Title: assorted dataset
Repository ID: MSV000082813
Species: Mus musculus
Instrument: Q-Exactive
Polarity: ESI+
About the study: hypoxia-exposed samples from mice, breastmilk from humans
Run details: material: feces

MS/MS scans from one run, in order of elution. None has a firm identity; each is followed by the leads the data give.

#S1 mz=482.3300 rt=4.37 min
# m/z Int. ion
75.027 1.00 C3H7S+
428.299 0.36 C27H42NOS+ (3 H2O lost)
92.053 0.28 C3H10NS+
126.022 0.23 C2H8NO3S+
189.128 0.21 C13H17O+
337.253 0.20 C24H33O+ (C3H15NO3S lost)
446.309 0.18 C27H44NO2S+ (2 H2O lost)
149.097 0.17 C10H13O+
429.302 0.14
319.242 0.12 C24H31+ (C3H17NO4S lost)
174.095 0.11 C8H16NOS+
213.164 0.10 C16H21+
209.133 0.09 C16H17+
159.117 0.09 C12H15+
443.241 0.08
107.086 0.08 C8H11+
109.101 0.08 C8H13+
95.086 0.08 C7H11+
81.070 0.08 C6H9+
227.180 0.06 C17H23+
161.133 0.06 C12H17+
199.149 0.06 C15H19+
147.117 0.06 C11H15+
447.313 0.06
227.143 0.06 C16H19O+
135.117 0.06 C10H15+
203.144 0.06 C14H19O+
175.112 0.06 C12H15O+
Annotation: [M+H]+ of C27H47NO4S; best candidate, uncertain: CSCCNC(=O)CCC(C)C1CCC2C3C(O)C(O)C4CC(O)CCC4(C)C3CCC12C. Class: Steroids and steroid derivatives. Confidence 0.53.
Ranked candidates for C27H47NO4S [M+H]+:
  0.53 CSCCNC(=O)CCC(C)C1CCC2C3C(O)C(O)C4CC(O)CCC4(C)C3CCC12C
  0.17 CSCCNC(=O)CCC(C)C1CCC2C3C(O)CC4CC(O)CCC4(C)C3CC(O)C12C
  0.30 not listed

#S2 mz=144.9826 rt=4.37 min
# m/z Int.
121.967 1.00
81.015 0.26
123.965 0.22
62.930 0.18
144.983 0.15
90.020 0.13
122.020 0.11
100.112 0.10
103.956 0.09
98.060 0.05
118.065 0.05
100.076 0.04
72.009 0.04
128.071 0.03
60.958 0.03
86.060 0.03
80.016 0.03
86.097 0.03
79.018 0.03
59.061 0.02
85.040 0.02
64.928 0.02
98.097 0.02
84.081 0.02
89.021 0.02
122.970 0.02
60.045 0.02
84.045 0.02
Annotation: Likely inorganic or metal-containing ion. Confidence 0.80.

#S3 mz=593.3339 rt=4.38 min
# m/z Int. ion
180.102 1.00 C10H14NO2+
303.171 0.39 C17H23N2O3+
124.076 0.11 C7H10NO+
181.106 0.11
304.174 0.08
344.173 0.04
343.165 0.03
468.250 0.03
164.071 0.02
Annotation: [M+H]+ of C33H44N4O6; best candidate, uncertain: Urobilinogen, CCC1=C(C)C(Cc2[nH]c(Cc3[nH]c(CC4NC(=O)C(C)=C4CC)c(C)c3CCC(=O)O)c(CCC(=O)O)c2C)NC1=O. Class: Tetrapyrroles and derivatives. Confidence 0.65.
Ranked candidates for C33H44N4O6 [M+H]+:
  0.65 Urobilinogen, CCC1=C(C)C(Cc2[nH]c(Cc3[nH]c(CC4NC(=O)C(C)=C4CC)c(C)c3CCC(=O)O)c(CCC(=O)O)c2C)NC1=O
  0.06 CCC1=C(C)C(Cc2[nH]c(Cc3[nH]c(CC4NC(=O)C(CC)=C4C)c(C)c3CCC(=O)O)c(CCC(=O)O)c2C)NC1=O
  0.29 not listed

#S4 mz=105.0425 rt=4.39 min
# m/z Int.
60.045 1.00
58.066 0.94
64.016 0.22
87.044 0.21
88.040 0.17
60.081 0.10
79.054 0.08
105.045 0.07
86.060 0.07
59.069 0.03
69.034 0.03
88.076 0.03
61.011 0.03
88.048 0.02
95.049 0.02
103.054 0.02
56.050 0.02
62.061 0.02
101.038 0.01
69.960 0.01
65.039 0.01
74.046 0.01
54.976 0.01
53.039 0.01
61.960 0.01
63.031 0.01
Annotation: Ion formula C4H6N2Na+; adduct and structure open. Another ion of the same compound would help confirm this. Some main peaks are unassigned, so the spectrum may be mixed.

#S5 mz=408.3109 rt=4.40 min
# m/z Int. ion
327.269 1.00 C23H35O+ (CH7NO3 lost)
373.274 0.89 C24H37O3+ (H2O + NH3 lost)
355.264 0.63 C24H35O2+ (2 H2O + NH3 lost)
215.180 0.46 C16H23+ (C8H19NO4 lost)
374.278 0.28
328.272 0.23
107.086 0.23 C8H11+
147.117 0.21 C11H15+
309.258 0.21 C23H33+ (CH9NO4 lost)
356.267 0.19
95.086 0.19 C7H11+
337.254 0.17 C24H33O+ (H9NO3 lost)
121.102 0.17 C9H13+
159.117 0.17 C12H15+
119.086 0.14 C9H11+
391.285 0.14 C24H39O4+ (NH3 lost)
133.102 0.13 C10H13+
201.165 0.12 C15H21+
354.251 0.12
81.070 0.12 C6H9+
109.102 0.12 C8H13+
145.102 0.12 C11H13+
161.133 0.12 C12H17+
135.117 0.11 C10H15+
93.070 0.11 C7H9+
213.165 0.10 C16H21+ (C8H21NO4 lost)
149.133 0.10 C11H17+
319.243 0.09 C24H31+ (H11NO4 lost)
Annotation: [M+NH4]+ of C24H38O4; probably 12-Ketolithocholic acid, CC(CCC(=O)O)C1CCC2C3CCC4CC(O)CCC4(C)C3CC(=O)C12C or a near isomer. Class: Steroids and steroid derivatives. Confidence 0.84.
Ranked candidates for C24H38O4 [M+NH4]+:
  0.28 12-Ketolithocholic acid, CC(CCC(=O)O)C1CCC2C3CCC4CC(O)CCC4(C)C3CC(=O)C12C
  0.13 3a,7k-chenodeoxy-cholic-acid, CC(CCC(=O)O)C1CCC2C3C(=O)CC4CC(O)CCC4(C)C3CCC12C
  0.05 3beta-Hydroxy-11-oxo-5beta-cholan-24-oic Acid, CC(CCC(=O)O)C1CCC2C3CCC4CC(O)CCC4(C)C3C(=O)CC12C
  0.04 7beta-Hydroxy-12-oxo-5beta-cholan-24-oic Acid, CC(CCC(=O)O)C1CCC2C3C(O)CC4CCCCC4(C)C3CC(=O)C12C
  0.04 CC(CCC(=O)O)C1CCC2C3CC(=O)C4CC(O)CCC4(C)C3CCC12C
  0.46 not listed

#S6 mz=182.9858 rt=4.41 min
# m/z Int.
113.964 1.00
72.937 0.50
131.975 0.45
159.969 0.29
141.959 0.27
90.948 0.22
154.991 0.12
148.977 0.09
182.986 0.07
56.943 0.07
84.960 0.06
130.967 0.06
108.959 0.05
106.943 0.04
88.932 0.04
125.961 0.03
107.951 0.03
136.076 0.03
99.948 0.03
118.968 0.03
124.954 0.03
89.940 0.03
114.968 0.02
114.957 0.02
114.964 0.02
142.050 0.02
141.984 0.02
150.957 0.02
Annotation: Likely inorganic or metal-containing ion. Confidence 0.80.

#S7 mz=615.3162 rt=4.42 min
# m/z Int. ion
313.153 1.00
202.085 0.88 C10H13NNaO2+
325.152 0.35
314.156 0.15
146.058 0.11 C7H9NNaO+
203.088 0.07
315.169 0.06 C16H24N2NaO3+
326.156 0.06
615.316 0.06 C33H44N4NaO6+ (precursor)
188.069 0.04 C9H11NNaO2+
190.084 0.04 C9H13NNaO2+
281.163 0.03
148.074 0.03
184.074 0.03
147.066 0.02
490.232 0.01
327.169 0.01
Annotation: [M+Na]+ of C33H44N4O6, probably Urobilinogen, CCC1=C(C)C(Cc2[nH]c(Cc3[nH]c(CC4NC(=O)C(C)=C4CC)c(C)c3CCC(=O)O)c(CCC(=O)O)c2C)NC1=O. Class: Tetrapyrroles and derivatives. Confidence 0.73.
Ranked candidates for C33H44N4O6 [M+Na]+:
  0.73 Urobilinogen, CCC1=C(C)C(Cc2[nH]c(Cc3[nH]c(CC4NC(=O)C(C)=C4CC)c(C)c3CCC(=O)O)c(CCC(=O)O)c2C)NC1=O
  0.08 CCC1=C(C)C(Cc2[nH]c(Cc3[nH]c(CC4NC(=O)C(CC)=C4C)c(C)c3CCC(=O)O)c(CCC(=O)O)c2C)NC1=O
  0.19 not listed

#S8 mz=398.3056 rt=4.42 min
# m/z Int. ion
357.279 1.00 C24H37O2+ (C2H3N lost)
81.070 0.83 C6H9+
358.283 0.30
161.133 0.28 C12H17+
135.117 0.20 C10H15+
339.268 0.19 C24H35O+ (C2H5NO lost)
95.086 0.19 C7H11+
175.149 0.19 C13H19+
221.154 0.18 C14H21O2+ (C12H19N lost)
107.086 0.17 C8H11+
121.102 0.17 C9H13+
147.117 0.15 C11H15+
109.101 0.15 C8H13+
133.102 0.14 C10H13+
189.164 0.14 C14H21+
215.180 0.13 C16H23+ (C10H17NO2 lost)
149.133 0.13 C11H17+
243.211 0.12 C18H27+ (C8H13NO2 lost)
119.086 0.11 C9H11+
93.070 0.11 C7H9+
195.139 0.10 C12H19O2+
229.195 0.10 C17H25+ (C9H15NO2 lost)
321.258 0.10 C24H33+ (C2H7NO2 lost)
275.201 0.10 C18H27O2+ (C8H13N lost)
203.180 0.09 C15H23+ (C11H17NO2 lost)
181.123 0.09 C11H17O2+
201.164 0.08 C15H21+ (C11H19NO2 lost)
159.117 0.08 C12H15+
Annotation: Tentative composition C26H40NO2+. Confidence 0.65.
Ranked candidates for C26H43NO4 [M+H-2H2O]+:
  0.10 CC(=O)NC1CC2CC(O)CCC2(C)C2CCC3(C)C(C(C)CCC(=O)O)CCC3C12
  0.07 CC(=O)NC1CCC2(C)C(C1)CC(O)C1C2CCC2(C)C(C(C)CCC(=O)O)CCC12 (in silico)
  0.83 not listed

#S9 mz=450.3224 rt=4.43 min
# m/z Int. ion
414.301 1.00 C26H40NO3+ (2 H2O lost)
397.311 0.57
339.269 0.41 C24H35O+ (C2H9NO4 lost)
415.325 0.40
76.040 0.31 C2H6NO2+
215.180 0.30 C16H23+
95.086 0.27 C7H11+
135.117 0.26 C10H15+
321.258 0.24 C24H33+ (C2H11NO5 lost)
109.101 0.23 C8H13+
159.117 0.23 C12H15+
107.086 0.23 C8H11+
121.102 0.22 C9H13+
147.117 0.21 C11H15+
81.070 0.21 C6H9+
161.133 0.20 C12H17+
398.314 0.19
145.102 0.19 C11H13+
149.133 0.18 C11H17+
133.102 0.16 C10H13+
416.326 0.16
201.165 0.16 C15H21+
340.272 0.15
119.086 0.14 C9H11+
415.300 0.13
105.070 0.13 C8H9+
211.149 0.13 C16H19+
189.165 0.13 C14H21+
Annotation: [M+H]+ of C26H43NO5; probably glycodeoxycholic acid, CC(CCC(=O)NCC(=O)O)C1CCC2C3CCC4CC(O)CCC4(C)C3CC(O)C12C or a near isomer. Class: Steroids and steroid derivatives. Confidence 0.84.
Ranked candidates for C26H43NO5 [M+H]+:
  0.31 glycodeoxycholic acid, CC(CCC(=O)NCC(=O)O)C1CCC2C3CCC4CC(O)CCC4(C)C3CC(O)C12C
  0.05 Glycoursodeoxycholic acid, CC(CCC(=O)NCC(=O)O)C1CCC2C3C(O)CC4CC(O)CCC4(C)C3CCC12C
  0.64 not listed

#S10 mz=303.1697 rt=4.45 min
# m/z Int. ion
180.102 1.00 C10H14NO2+ (C7H9NO lost)
124.076 0.25 C7H10NO+ (C10H13NO2 lost)
181.106 0.10
95.086 0.04 C7H11+
303.172 0.04 C17H23N2O3+ (precursor)
138.092 0.03
81.070 0.03
109.101 0.03
69.070 0.03
287.204 0.02
191.180 0.02
121.102 0.02
133.102 0.02
135.117 0.02
165.164 0.02
257.129 0.02
231.114 0.02
120.081 0.02
67.055 0.02
125.079 0.02
209.190 0.02
199.113 0.02
97.101 0.02
285.187 0.02
107.086 0.02
223.117 0.02
241.128 0.02
240.120 0.01
Annotation: Tentative composition C17H23N2O3+. Confidence 0.53.

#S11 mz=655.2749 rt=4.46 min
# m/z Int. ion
655.278 1.00 C36H39N4O8+ (precursor)
301.155 0.62 C17H21N2O3+
302.159 0.22
81.070 0.12 C6H9+
273.160 0.12 C16H21N2O2+
126.023 0.10
135.117 0.09 C10H15+
109.101 0.09 C8H13+
180.102 0.08 C10H14NO2+
596.265 0.08
95.086 0.05 C7H11+
107.086 0.05 C8H11+
86.097 0.05 C5H12N+
504.315 0.04
93.070 0.04 C7H9+
187.112 0.04 C13H15O+
137.096 0.04 C9H13O+
149.096 0.04 C10H13O+
123.081 0.04 C8H11O+
185.096 0.03 C13H13O+
125.097 0.03 C8H13O+
131.086 0.03 C10H11+
121.101 0.03 C9H13+
105.070 0.03 C8H9+
522.326 0.03
269.191 0.03 C19H25O+
315.196 0.03 C20H27O3+
83.049 0.03 C5H7O+
Annotation: Tentative composition C36H39N4O8+. This scan alone may not settle the call. Confidence 0.63.

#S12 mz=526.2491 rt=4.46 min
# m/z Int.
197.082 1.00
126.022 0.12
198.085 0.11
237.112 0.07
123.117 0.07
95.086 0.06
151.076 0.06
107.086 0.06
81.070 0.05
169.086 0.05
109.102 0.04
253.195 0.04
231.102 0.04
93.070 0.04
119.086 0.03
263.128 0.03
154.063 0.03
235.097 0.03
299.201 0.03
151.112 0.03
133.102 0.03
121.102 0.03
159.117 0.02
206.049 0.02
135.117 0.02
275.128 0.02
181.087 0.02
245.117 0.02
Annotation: By mass alone: 123.117 C9H15+, 107.086 C8H11+, 95.086 C7H11+, 81.070 C6H9+.

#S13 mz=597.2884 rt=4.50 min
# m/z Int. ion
180.102 1.00 C10H14NO2+
464.283 0.28
181.106 0.26
126.022 0.13 C2H8NO3S+
465.287 0.09
304.174 0.08 C18H26NOS+
303.171 0.06 C17H23N2O3+
201.165 0.05 C15H21+
339.269 0.04 C24H35O+
208.064 0.04 C7H14NO4S+
215.180 0.03
182.109 0.03
175.149 0.03
305.186 0.03
124.076 0.03
161.133 0.03
126.092 0.02
482.293 0.02
321.258 0.02
149.133 0.02
135.117 0.02
147.117 0.02
107.086 0.02
162.055 0.02
121.102 0.02
81.070 0.01
133.102 0.01
305.175 0.01
Annotation: [M+NH4]+ of C26H45NO9S2; probably Taurochenodeoxycholic acid 3-sulfate, CC(CCC(=O)NCCS(=O)(=O)O)C1CCC2C3C(O)CC4CC(OS(=O)(=O)O)CCC4(C)C3CCC12C or a near isomer. Class: Steroids and steroid derivatives. Confidence 0.80.
Ranked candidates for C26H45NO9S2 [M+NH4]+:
  0.44 Taurochenodeoxycholic acid 3-sulfate, CC(CCC(=O)NCCS(=O)(=O)O)C1CCC2C3C(O)CC4CC(OS(=O)(=O)O)CCC4(C)C3CCC12C
  0.08 Taurochenodeoxycholic acid 7-sulfate, CC(CCC(=O)NCCS(=O)(=O)O)C1CCC2C3C(OS(=O)(=O)O)CC4CC(O)CCC4(C)C3CCC12C
  0.07 taurodeoxycholic acid 3-sulfate, CC(CCC(=O)NCCS(=O)(=O)O)C1CCC2C3CCC4CC(OS(=O)(=O)O)CCC4(C)C3CC(O)C12C
  0.41 not listed

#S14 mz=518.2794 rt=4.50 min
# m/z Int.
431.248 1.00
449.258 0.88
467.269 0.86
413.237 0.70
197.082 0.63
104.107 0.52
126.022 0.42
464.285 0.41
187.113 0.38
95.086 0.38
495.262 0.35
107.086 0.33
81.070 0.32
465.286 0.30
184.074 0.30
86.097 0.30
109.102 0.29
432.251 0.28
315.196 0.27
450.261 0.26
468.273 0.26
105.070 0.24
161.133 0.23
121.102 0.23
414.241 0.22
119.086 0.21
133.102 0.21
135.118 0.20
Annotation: By mass alone: 161.133 C12H17+, 135.118 C10H15+, 133.102 C10H13+, 121.102 C9H13+, 119.086 C9H11+, 109.102 C8H13+, 107.086 C8H11+, 105.070 C8H9+, 104.107 C5H14NO+, 95.086 C7H11+, 86.097 C5H12N+, 81.070 C6H9+.

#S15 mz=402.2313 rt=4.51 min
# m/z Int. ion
277.217 1.00 C18H29O2+ (C2H7NO3S lost)
126.022 0.65 C2H8NO3S+
121.102 0.31 C9H13+
135.117 0.24 C10H15+
81.070 0.22 C6H9+
95.086 0.22 C7H11+
278.220 0.20
93.070 0.19 C7H9+
67.055 0.18 C5H7+
402.232 0.16 C20H36NO5S+ (precursor)
107.086 0.15 C8H11+
109.101 0.13 C8H13+
149.133 0.10 C11H17+
133.102 0.10 C10H13+
79.054 0.09 C6H7+
259.206 0.08 C18H27O+ (C2H9NO4S lost)
91.054 0.08 C7H7+
249.221 0.08 C17H29O+ (C3H7NO4S lost)
119.086 0.08 C9H11+
159.117 0.07 C12H15+
83.086 0.07 C6H11+
147.117 0.07 C11H15+
105.070 0.06 C8H9+
145.102 0.06 C11H13+
69.070 0.06 C5H9+
161.133 0.05 C12H17+
131.086 0.05 C10H11+
97.101 0.04 C7H13+
Annotation: A weak lead: FA 18:3;O amide of taurine, C20H35NO5S, [M+H]+. Confidence 0.62.

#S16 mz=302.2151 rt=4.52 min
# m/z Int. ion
180.102 1.00
165.164 0.67 C12H21+ (C4H11NO2S lost)
189.165 0.47 C14H21+ (C2H11NO2S lost)
95.086 0.33 C7H11+
109.102 0.33 C8H13+ (C8H19NO2S lost)
81.070 0.32 C6H9+
124.076 0.25 C7H10NO+ (C9H22OS lost)
207.175 0.24 C14H23O+ (C2H9NOS lost)
133.102 0.18 C10H13+ (C6H19NO2S lost)
285.188 0.15 C16H29O2S+ (NH3 lost)
69.070 0.14 C5H9+
83.086 0.13 C6H11+
123.117 0.13 C9H15+ (C7H17NO2S lost)
119.086 0.13 C9H11+ (C7H21NO2S lost)
67.055 0.12 C5H7+
97.101 0.10 C7H13+
107.086 0.09 C8H11+ (C8H21NO2S lost)
147.117 0.09 C11H15+ (C5H17NO2S lost)
93.070 0.08 C7H9+
181.106 0.08
121.102 0.08 C9H13+ (C7H19NO2S lost)
166.167 0.08
190.168 0.08
163.148 0.07 C12H19+ (C4H13NO2S lost)
105.070 0.06 C8H9+ (C8H23NO2S lost)
137.097 0.06 C9H13O+ (C7H19NOS lost)
161.133 0.05 C12H17+ (C4H15NO2S lost)
151.112 0.05 C10H15O+ (C6H17NOS lost)
Annotation: Tentative composition C16H32NO2S+. This scan alone may not settle the call. Confidence 0.79.

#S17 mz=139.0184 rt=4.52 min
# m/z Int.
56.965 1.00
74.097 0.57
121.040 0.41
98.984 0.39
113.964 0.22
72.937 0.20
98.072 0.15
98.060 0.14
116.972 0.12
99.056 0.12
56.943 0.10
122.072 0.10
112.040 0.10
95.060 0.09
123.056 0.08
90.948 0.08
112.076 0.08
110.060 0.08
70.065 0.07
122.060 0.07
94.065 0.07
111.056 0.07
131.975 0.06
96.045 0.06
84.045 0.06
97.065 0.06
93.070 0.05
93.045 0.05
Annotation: By mass alone: 93.045 C5H5N2+.

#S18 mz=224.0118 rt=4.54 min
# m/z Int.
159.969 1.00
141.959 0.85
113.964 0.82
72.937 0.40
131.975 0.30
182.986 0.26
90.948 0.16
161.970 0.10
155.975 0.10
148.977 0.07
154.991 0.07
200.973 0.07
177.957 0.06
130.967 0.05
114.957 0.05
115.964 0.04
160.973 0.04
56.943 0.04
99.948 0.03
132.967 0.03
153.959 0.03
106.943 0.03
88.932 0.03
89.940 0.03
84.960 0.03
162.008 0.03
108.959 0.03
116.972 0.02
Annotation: Likely inorganic or metal-containing ion. Confidence 0.80.

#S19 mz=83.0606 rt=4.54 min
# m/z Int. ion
83.061 1.00 C4H7N2+ (precursor)
56.050 0.85 C3H6N+ (HCN lost)
59.050 0.36
74.097 0.29
57.070 0.11
61.029 0.07
71.902 0.06
55.055 0.06
52.054 0.06
50.904 0.05
57.013 0.05
Annotation: [M+H]+ of C4H6N2; best candidate, uncertain: Fomepizole, Cc1cn[nH]c1. Class: Azoles. Confidence 0.62.
Ranked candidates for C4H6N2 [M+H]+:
  0.62 Fomepizole, Cc1cn[nH]c1
  0.06 4-methylimidazole, Cc1cnc[nH]1
  0.32 not listed
